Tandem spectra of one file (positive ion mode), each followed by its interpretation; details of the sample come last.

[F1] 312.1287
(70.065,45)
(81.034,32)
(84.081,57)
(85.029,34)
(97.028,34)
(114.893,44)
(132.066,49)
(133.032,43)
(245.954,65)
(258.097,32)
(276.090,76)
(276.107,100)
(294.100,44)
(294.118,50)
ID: Losses from the precursor: H2O to 294.118, 2 H2O to 276.107, 3 H2O to 258.097, C6H12O6 to 132.066. By mass alone: 132.066 C5H10NO3+, 97.028 C5H5O2+, 85.029 C4H5O2+, 84.081 C5H10N+, 81.034 C5H5O+, 70.065 C4H8N+. Often a marker: 84.081 (lysine or pipecolate immonium), 70.065 (proline immonium); isomers are possible. tR 0.2 min.

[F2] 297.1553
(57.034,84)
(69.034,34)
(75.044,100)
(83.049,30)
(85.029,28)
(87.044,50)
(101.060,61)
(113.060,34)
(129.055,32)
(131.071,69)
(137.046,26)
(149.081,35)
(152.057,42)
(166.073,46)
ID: By mass alone: 149.081 C6H13O4+, 137.046 C5H5N4O+, 131.071 C6H11O3+, 101.060 C5H9O2+, 87.044 C4H7O2+, 85.029 C4H5O2+, 83.049 C5H7O+, 75.044 C3H7O2+, 69.034 C4H5O+, 57.034 C3H5O+. tR 0.4 min.

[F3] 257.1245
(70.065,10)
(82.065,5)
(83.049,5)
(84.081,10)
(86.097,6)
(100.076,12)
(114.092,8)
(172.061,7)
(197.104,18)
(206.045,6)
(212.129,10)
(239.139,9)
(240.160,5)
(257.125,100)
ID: Ion C10H17N4O4+, likely [M+H]+ of C10H16N4O4; structure open. tR 0.5 min.
Peaks:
  257.125 C10H17N4O4+ precursor
  197.104 C8H13N4O2+ loss of C2H4O2
  172.061 C7H10NO4+ loss of C3H7N3
  114.092 C6H12NO+ loss of C4H5N3O3
  100.076 C5H10NO+ loss of C5H7N3O3
  86.097 C5H12N+ loss of C5H5N3O4
  84.081 C5H10N+ loss of C5H7N3O4
  83.049 C5H7O+ loss of C5H10N4O3
  82.065 C5H8N+ loss of C5H9N3O4
  70.065 C4H8N+ loss of C6H9N3O4

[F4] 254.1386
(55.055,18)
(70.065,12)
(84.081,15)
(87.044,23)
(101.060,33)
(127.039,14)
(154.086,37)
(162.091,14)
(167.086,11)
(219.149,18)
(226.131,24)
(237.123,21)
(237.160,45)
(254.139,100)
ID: Ion formula C13H20NO4+; adduct and structure open. Another ion of the same compound would help confirm this. tR 0.6 min.
Peaks:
  254.139 C13H20NO4+ precursor
  162.091 C10H12NO+ loss of C3H8O3
  154.086 C8H12NO2+ loss of C5H8O2
  127.039 C6H7O3+ loss of C7H13NO
  101.060 C5H9O2+ loss of C8H11NO2
  87.044 C4H7O2+ loss of C9H13NO2
  84.081 C5H10N+ loss of C8H10O4
  70.065 C4H8N+ loss of C9H12O4
  55.055 C4H7+ loss of C9H13NO4

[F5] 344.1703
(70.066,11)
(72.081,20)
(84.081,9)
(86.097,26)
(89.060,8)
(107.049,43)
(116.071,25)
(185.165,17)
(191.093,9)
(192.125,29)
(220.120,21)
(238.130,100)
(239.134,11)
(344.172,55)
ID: Tentative composition C16H26NO7+. Another ion of the same compound would help confirm this. tR 0.6 min.

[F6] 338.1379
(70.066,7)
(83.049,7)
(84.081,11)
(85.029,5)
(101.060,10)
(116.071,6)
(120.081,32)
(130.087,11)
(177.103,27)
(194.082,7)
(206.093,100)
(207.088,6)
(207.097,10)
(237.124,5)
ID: By mass alone: 120.081 C8H10N+, 116.071 C5H10NO2+, 101.060 C5H9O2+, 85.029 C4H5O2+, 84.081 C5H10N+, 83.049 C5H7O+, 70.066 C4H8N+. Often a marker: 120.081 (phenylalanine immonium); isomers are possible. tR 0.8 min.

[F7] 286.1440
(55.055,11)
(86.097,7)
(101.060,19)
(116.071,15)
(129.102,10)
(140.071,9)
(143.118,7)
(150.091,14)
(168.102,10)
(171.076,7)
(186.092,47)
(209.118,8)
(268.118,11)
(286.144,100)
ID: Ion C17H20NO3+, likely [M+H]+ of C17H19NO3; structure open. tR 2.2 min.
Peaks:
  286.144 C17H20NO3+ precursor
  209.118 C12H17O3+ loss of C5H3N
  186.092 C12H12NO+ loss of C5H8O2
  168.102 C9H14NO2+ loss of C8H6O
  150.091 C9H12NO+ loss of C8H8O2
  140.071 C7H10NO2+ loss of C10H10O
  116.071 C5H10NO2+ loss of C12H10O
  101.060 C5H9O2+ loss of C12H11NO
  86.097 C5H12N+
  55.055 C4H7+

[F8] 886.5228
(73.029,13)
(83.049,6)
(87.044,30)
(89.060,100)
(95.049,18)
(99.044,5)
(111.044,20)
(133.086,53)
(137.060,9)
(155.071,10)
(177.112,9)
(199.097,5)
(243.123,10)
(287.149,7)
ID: By mass alone: 155.071 C8H11O3+, 137.060 C8H9O2+, 133.086 C6H13O3+, 111.044 C6H7O2+, 95.049 C6H7O+, 89.060 C4H9O2+, 87.044 C4H7O2+, 83.049 C5H7O+, 73.029 C3H5O2+. Often a marker: 133.086 (polyethylene glycol unit), 89.060 (polyethylene glycol unit); isomers are possible. tR 2.8 min.

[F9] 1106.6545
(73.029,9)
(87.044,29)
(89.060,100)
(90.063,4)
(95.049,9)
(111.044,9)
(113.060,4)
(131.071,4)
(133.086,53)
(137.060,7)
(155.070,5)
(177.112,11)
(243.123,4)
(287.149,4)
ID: By mass alone: 137.060 C8H9O2+, 133.086 C6H13O3+, 111.044 C6H7O2+, 95.049 C6H7O+, 89.060 C4H9O2+, 87.044 C4H7O2+, 73.029 C3H5O2+. Often a marker: 133.086 (polyethylene glycol unit), 89.060 (polyethylene glycol unit); isomers are possible. tR 3.0 min.

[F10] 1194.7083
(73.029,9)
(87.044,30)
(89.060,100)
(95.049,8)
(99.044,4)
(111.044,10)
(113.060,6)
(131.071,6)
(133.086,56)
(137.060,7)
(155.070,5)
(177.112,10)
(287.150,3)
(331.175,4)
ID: Ion C52H108NO28+, likely [2M+NH4]+ of C26H52O14; structure open. Another ion of the same compound would help confirm this. tR 3.1 min.
Peaks:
  177.112 C8H17O4+
  155.070 C8H11O3+
  137.060 C8H9O2+
  133.086 C6H13O3+
  131.071 C6H11O3+
  113.060 C6H9O2+
  111.044 C6H7O2+
  95.049 C6H7O+
  89.060 C4H9O2+
  87.044 C4H7O2+
  73.029 C3H5O2+

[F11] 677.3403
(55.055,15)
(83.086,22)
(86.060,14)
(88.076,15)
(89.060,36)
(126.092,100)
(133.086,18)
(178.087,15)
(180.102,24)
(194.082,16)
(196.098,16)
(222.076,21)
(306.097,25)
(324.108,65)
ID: By mass alone: 133.086 C6H13O3+, 126.092 C7H12NO+, 89.060 C4H9O2+, 88.076 C4H10NO+, 86.060 C4H8NO+, 83.086 C6H11+, 55.055 C4H7+. Often a marker: 133.086 (polyethylene glycol unit), 89.060 (polyethylene glycol unit); isomers are possible. tR 3.5 min.

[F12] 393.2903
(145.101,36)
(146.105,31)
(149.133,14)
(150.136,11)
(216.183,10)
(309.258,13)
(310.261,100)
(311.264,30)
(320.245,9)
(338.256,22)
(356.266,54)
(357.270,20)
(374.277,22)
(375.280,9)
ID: By mass alone: 149.133 C11H17+, 145.101 C11H13+. tR 4.7 min.

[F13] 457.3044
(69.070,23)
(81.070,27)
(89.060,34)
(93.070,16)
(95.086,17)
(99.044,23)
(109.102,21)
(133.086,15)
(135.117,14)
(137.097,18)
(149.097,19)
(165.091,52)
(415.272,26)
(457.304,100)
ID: By mass alone: 149.097 C10H13O+, 137.097 C9H13O+, 135.117 C10H15+, 133.086 C6H13O3+, 109.102 C8H13+, 99.044 C5H7O2+, 95.086 C7H11+, 93.070 C7H9+, 89.060 C4H9O2+, 81.070 C6H9+, 69.070 C5H9+. Often a marker: 133.086 (polyethylene glycol unit), 89.060 (polyethylene glycol unit); isomers are possible. tR 4.7 min.

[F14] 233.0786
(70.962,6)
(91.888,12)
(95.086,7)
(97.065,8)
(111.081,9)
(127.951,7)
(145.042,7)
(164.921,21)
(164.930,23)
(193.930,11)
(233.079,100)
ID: Likely inorganic or metal-containing ion. A better scan would help confirm this. tR 5.4 min.

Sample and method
Source: Homo sapiens
Mass spectrometer: Q Exactive
Study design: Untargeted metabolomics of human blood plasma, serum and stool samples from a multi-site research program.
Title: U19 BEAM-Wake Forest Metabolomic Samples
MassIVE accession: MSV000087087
